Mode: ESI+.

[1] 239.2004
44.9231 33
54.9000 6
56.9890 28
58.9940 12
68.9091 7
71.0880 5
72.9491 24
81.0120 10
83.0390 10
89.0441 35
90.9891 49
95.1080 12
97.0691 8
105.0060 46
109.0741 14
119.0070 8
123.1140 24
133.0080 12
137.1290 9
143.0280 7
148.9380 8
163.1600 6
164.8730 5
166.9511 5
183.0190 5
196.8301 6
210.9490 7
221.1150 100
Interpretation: Ion formula probably C15H27O2+. Some main peaks are unassigned, so the spectrum may be mixed. RT = 256 s

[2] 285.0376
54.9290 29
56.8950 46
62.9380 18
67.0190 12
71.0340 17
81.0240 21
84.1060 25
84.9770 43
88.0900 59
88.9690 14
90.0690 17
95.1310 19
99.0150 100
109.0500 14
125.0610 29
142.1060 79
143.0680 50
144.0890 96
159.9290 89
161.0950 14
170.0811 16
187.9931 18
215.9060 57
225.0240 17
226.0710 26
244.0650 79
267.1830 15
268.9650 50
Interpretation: Unknown. RT = 254 s

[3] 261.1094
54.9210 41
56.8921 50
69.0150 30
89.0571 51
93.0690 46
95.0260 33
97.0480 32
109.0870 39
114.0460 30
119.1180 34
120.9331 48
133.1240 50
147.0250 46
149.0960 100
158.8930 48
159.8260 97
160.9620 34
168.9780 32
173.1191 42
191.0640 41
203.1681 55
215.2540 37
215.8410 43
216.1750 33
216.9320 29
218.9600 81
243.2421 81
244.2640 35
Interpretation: No confident match or formula. RT = 258 s

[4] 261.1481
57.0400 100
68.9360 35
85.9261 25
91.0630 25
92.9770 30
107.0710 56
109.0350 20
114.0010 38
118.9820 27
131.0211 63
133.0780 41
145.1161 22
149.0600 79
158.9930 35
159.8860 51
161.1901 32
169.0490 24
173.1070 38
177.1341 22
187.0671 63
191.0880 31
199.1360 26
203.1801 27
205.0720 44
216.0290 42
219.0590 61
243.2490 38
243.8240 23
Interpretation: No confident match or formula. RT = 252 s

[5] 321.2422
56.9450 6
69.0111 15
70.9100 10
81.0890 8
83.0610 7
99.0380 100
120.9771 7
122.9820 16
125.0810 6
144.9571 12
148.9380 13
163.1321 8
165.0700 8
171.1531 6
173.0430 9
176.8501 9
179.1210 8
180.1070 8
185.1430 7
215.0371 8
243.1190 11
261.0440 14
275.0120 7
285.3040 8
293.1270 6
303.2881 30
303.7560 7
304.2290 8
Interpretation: No confident match or formula. RT = 260 s

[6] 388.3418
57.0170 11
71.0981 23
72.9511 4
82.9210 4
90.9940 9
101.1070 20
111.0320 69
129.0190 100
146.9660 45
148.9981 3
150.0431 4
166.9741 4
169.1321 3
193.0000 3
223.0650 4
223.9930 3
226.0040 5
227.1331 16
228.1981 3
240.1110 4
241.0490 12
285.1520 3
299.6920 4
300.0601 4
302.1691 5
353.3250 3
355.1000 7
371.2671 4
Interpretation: Ion formula probably C22H46NO4+. This scan alone may not settle the call. RT = 258 s

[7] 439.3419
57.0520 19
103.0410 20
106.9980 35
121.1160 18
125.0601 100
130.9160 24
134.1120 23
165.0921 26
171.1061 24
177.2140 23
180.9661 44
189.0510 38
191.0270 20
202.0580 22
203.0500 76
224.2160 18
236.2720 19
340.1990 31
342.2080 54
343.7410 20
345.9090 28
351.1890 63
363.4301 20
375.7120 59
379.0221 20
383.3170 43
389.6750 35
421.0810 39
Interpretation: Ion formula probably C26H47O5+. RT = 254 s

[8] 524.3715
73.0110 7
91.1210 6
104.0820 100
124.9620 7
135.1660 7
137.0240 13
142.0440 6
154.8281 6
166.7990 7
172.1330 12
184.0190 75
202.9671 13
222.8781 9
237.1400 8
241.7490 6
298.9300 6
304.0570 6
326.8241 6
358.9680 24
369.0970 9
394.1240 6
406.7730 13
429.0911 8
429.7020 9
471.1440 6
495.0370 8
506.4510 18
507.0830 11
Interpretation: Ion formula probably C26H55NO7P+. RT = 253 s

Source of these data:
Sample origin: Homo sapiens
MS platform: Orbitrap Eclipse
Preparation in this study: NIST SRM 1950 plasma lipid extract, capillary nanoLC, nanoelectrospray, Orbitrap Eclipse; data-dependent MS/MS acquired in Orbitrap or linear ion trap.
This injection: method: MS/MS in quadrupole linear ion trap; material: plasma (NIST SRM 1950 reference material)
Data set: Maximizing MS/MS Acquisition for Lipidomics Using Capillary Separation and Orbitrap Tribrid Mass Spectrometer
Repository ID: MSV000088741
